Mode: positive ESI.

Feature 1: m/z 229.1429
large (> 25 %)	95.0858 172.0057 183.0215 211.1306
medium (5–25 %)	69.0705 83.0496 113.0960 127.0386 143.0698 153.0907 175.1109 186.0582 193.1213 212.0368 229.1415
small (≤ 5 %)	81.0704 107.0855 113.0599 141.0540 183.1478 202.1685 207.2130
C12H21O4+; most likely C12H20O4 as [M+H]+. No structure assigned. Elutes at 627 s.

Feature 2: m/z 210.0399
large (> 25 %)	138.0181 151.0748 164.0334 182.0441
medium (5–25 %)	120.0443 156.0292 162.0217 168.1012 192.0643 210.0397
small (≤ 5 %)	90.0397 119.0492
Best ion formula, uncertain: C9H8NO5+. Estimated probability 0.67. Elutes at 627 s.
Peaks:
  210.0397 precursor
  182.0441 C8H8NO4+ (loss of CO)
  164.0334 C8H6NO3+ (loss of CH2O2)
  156.0292 C6H6NO4+ (loss of C3H2O)
  138.0181 C6H4NO3+ (loss of C3H4O2)
  120.0443 C7H6NO+ (loss of C2H2O4)
  119.0492 C8H7O+ (loss of CHNO4)

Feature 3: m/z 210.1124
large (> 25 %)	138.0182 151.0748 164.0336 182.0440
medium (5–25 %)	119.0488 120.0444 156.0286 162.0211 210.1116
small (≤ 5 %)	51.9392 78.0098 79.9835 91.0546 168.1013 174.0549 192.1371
Best ion formula, uncertain: C11H16NO3+. This ion alone may not settle the call. Estimated probability 0.67. Elutes at 627 s.
Peaks:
  210.1116 precursor
  168.1013 C9H14NO2+ (loss of C2H2O)
  151.0748 C9H11O2+ (loss of C2H5NO)
  138.0182 C6H4NO3+ (loss of C5H12)
  120.0444 C7H6NO+ (loss of C4H10O2)
  119.0488 C8H7O+ (loss of C3H9NO2)
  91.0546 C7H7+

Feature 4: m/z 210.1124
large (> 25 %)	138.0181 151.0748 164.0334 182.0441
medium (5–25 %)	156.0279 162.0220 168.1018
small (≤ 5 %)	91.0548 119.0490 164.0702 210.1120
Best ion formula, uncertain: C11H16NO3+. The call may need more than this one scan. Estimated probability 0.57. Elutes at 629 s.
Peaks:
  210.1120 precursor
  168.1018 C9H14NO2+ (loss of C2H2O)
  151.0748 C9H11O2+ (loss of C2H5NO)
  138.0181 C6H4NO3+ (loss of C5H12)
Structure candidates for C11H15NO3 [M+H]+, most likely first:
  N-[2-(3-hydroxy-4-methoxyphenyl)ethyl]acetamide, COc1ccc(CCNC(C)=O)cc1O: 0.09
  N-[2-(4-hydroxy-3-methoxyphenyl)ethyl]acetamide, COc1cc(CCNC(C)=O)ccc1O: 0.06
  not listed: 0.85

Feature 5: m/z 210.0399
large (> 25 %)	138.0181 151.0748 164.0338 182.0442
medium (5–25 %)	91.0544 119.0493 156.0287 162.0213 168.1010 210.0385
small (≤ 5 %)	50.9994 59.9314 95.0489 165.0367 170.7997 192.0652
Best ion formula, uncertain: C9H8NO5+. Estimated probability 0.67. Elutes at 629 s.
Peaks:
  210.0385 precursor
  182.0442 C8H8NO4+ (loss of CO)
  164.0338 C8H6NO3+ (loss of CH2O2)
  156.0287 C6H6NO4+ (loss of C3H2O)
  138.0181 C6H4NO3+ (loss of C3H4O2)
  119.0493 C8H7O+ (loss of CHNO4)
  91.0544 C7H7+

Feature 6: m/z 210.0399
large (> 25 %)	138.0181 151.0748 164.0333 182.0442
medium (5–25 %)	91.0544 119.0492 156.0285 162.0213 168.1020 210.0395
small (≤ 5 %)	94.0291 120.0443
Best ion formula, uncertain: C9H8NO5+. Some main peaks are unassigned, so the spectrum may be mixed. Elutes at 630 s.

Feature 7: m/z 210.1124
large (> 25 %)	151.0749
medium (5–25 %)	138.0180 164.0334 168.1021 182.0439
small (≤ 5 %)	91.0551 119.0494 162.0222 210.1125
[M+H]+ of C11H15NO3; a weak lead is N-[2-(4-hydroxy-3-methoxyphenyl)ethyl]acetamide, COc1cc(CCNC(C)=O)ccc1O or something close to it. Likely class: Phenols. Estimated probability 0.68. Elutes at 634 s.
Peaks:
  210.1125 precursor
  168.1021 C9H14NO2+ (loss of C2H2O)
  151.0749 C9H11O2+ (loss of C2H5NO)
  138.0180 C6H4NO3+ (loss of C5H12)
Structure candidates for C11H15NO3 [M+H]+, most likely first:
  N-[2-(4-hydroxy-3-methoxyphenyl)ethyl]acetamide, COc1cc(CCNC(C)=O)ccc1O: 0.24
  N-[2-(3-hydroxy-4-methoxyphenyl)ethyl]acetamide, COc1ccc(CCNC(C)=O)cc1O: 0.09
  not listed: 0.67

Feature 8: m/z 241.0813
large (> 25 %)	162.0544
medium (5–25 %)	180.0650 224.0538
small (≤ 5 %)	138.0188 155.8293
The ion is C10H13N2O5+. A better scan would help confirm this. Estimated probability 0.98. Elutes at 634 s.
Peaks:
  224.0538 C10H10NO5+ (loss of NH3)
  180.0650 C9H10NO3+ (loss of CH3NO2)
  162.0544 C9H8NO2+ (loss of CH5NO3)
  138.0188 C6H4NO3+

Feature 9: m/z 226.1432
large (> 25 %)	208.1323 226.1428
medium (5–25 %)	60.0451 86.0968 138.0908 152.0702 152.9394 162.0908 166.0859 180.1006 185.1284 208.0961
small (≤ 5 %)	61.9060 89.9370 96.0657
C12H20NO3+; most likely C12H19NO3 as [M+H]+. No structure assigned. Estimated probability 0.87. Elutes at 635 s.
Peaks:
  226.1428 precursor
  208.1323 C12H18NO2+ (loss of H2O)
  180.1006 C10H14NO2+ (loss of C2H6O)
  166.0859 C9H12NO2+ (loss of C3H8O)
  162.0908 C10H12NO+ (loss of C2H8O2)
  152.0702 C8H10NO2+ (loss of C4H10O)
  138.0908 C8H12NO+ (loss of C4H8O2)
  86.0968 C5H12N+
  60.0451 C2H6NO+

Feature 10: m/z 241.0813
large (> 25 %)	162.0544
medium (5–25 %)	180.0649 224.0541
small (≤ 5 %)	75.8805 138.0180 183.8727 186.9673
The ion is C10H13N2O5+. A better scan would help confirm this. Estimated probability 0.97. Elutes at 636 s.
Peaks:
  224.0541 C10H10NO5+ (loss of NH3)
  180.0649 C9H10NO3+ (loss of CH3NO2)
  162.0544 C9H8NO2+ (loss of CH5NO3)
  138.0180 C6H4NO3+

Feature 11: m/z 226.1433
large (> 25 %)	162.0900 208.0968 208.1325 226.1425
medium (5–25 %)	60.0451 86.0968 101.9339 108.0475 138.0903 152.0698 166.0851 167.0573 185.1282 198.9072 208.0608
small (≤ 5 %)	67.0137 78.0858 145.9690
C12H20NO3+; most likely C12H19NO3 as [M+H]+. No structure assigned. Estimated probability 0.86. Elutes at 636 s.
Peaks:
  226.1425 precursor
  208.1325 C12H18NO2+ (loss of H2O)
  166.0851 C9H12NO2+ (loss of C3H8O)
  162.0900 C10H12NO+ (loss of C2H8O2)
  152.0698 C8H10NO2+ (loss of C4H10O)
  138.0903 C8H12NO+ (loss of C4H8O2)
  86.0968 C5H12N+
  60.0451 C2H6NO+

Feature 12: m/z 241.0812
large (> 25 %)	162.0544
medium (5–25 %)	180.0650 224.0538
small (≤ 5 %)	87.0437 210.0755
The ion is C10H13N2O5+. A better scan would help confirm this. Estimated probability 0.98. Elutes at 637 s.
Peaks:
  224.0538 C10H10NO5+ (loss of NH3)
  180.0650 C9H10NO3+ (loss of CH3NO2)
  162.0544 C9H8NO2+ (loss of CH5NO3)
  87.0437 C4H7O2+

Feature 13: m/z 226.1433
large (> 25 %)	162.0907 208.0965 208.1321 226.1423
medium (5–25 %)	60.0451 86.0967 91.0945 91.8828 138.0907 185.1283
C12H20NO3+; most likely C12H19NO3 as [M+H]+. No structure assigned. Estimated probability 0.87. Elutes at 637 s.
Peaks:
  226.1423 precursor
  208.1321 C12H18NO2+ (loss of H2O)
  162.0907 C10H12NO+ (loss of C2H8O2)
  138.0907 C8H12NO+ (loss of C4H8O2)
  86.0967 C5H12N+
  60.0451 C2H6NO+

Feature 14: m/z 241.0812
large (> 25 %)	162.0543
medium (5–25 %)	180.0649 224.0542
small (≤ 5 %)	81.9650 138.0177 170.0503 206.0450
The ion is C10H13N2O5+. A better scan would help confirm this. Estimated probability 0.98. Elutes at 639 s.
Peaks:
  224.0542 C10H10NO5+ (loss of NH3)
  206.0450 C10H8NO4+ (loss of H2O + NH3)
  180.0649 C9H10NO3+ (loss of CH3NO2)
  162.0543 C9H8NO2+ (loss of CH5NO3)

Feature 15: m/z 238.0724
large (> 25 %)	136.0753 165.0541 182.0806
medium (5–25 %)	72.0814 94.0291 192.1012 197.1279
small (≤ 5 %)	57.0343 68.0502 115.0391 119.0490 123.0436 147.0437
Best ion formula, uncertain: C11H12NO5+. A better scan would help confirm this. Estimated probability 0.67. Elutes at 640 s.
Peaks:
  182.0806 C9H12NO3+ (loss of C2O2)
  165.0541 C9H9O3+ (loss of C2H3NO2)
  136.0753 C8H10NO+
  94.0291 C5H4NO+
  57.0343 C3H5O+

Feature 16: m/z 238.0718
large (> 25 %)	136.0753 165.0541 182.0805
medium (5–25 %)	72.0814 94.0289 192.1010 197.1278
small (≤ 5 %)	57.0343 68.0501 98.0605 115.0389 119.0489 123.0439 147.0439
Best ion formula, uncertain: C11H12NO5+. A better scan would help confirm this. Estimated probability 0.71. Elutes at 642 s.
Peaks:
  182.0805 C9H12NO3+ (loss of C2O2)
  165.0541 C9H9O3+ (loss of C2H3NO2)
  136.0753 C8H10NO+
  94.0289 C5H4NO+
  57.0343 C3H5O+

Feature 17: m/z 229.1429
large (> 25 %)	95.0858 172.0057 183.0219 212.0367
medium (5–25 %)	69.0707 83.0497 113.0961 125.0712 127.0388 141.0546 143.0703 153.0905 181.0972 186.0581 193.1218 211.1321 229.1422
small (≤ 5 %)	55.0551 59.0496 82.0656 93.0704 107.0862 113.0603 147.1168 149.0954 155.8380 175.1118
C12H21O4+; most likely C12H20O4 as [M+H]+. No structure assigned. Elutes at 645 s.

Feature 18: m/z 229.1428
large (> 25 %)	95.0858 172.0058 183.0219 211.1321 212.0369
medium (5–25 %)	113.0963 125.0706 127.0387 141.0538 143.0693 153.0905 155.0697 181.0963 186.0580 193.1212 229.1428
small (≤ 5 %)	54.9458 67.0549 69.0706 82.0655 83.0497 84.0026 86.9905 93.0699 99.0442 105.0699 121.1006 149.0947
C12H21O4+; most likely C12H20O4 as [M+H]+. No structure assigned. Elutes at 647 s.

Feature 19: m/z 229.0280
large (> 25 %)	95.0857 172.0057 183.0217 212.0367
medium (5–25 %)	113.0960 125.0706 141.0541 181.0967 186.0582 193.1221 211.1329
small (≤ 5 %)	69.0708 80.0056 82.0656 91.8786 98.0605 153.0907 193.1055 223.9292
C8H9N2O4S+; most likely C8H8N2O4S as [M+H]+. No structure assigned. Likely class: Carboxylic acids and derivatives. Estimated probability 0.87. Elutes at 647 s.
Peaks:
  183.0217 C7H7N2O2S+ (loss of CH2O2)
  172.0057 C6H6NO3S+ (loss of C2H3NO)
  141.0541 C7H9O3+ (loss of CN2OS)
  125.0706 C6H9N2O+
  69.0708 C5H9+
Structure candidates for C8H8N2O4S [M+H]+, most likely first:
  CC(=O)c1nc(C(=O)NCC(=O)O)cs1 (in silico): 0.20
  not listed: 0.80

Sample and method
Sample origin: Streptomyces coelicolor
Instrument: Diones UltiMate 3000
Preparation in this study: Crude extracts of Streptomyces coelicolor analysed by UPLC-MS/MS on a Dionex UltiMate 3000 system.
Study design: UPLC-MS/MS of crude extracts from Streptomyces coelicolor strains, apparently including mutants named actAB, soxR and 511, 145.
Dataset: Streptomyces data August 2019
Keywords: Streptomyces
